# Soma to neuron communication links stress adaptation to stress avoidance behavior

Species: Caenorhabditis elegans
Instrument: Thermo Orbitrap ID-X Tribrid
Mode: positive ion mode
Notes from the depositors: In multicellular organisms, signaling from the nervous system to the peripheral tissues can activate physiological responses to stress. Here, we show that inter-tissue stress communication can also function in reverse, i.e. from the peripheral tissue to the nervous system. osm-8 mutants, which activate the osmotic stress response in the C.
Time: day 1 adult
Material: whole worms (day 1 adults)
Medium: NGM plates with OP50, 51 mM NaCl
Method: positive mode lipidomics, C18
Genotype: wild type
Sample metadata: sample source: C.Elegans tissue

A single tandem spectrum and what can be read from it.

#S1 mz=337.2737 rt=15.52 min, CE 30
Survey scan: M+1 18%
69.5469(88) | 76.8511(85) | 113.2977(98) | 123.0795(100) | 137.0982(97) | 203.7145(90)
Tentative composition C21H37O3+. Possibly formed in the source. Much of the strong signal is not assigned to this ion.
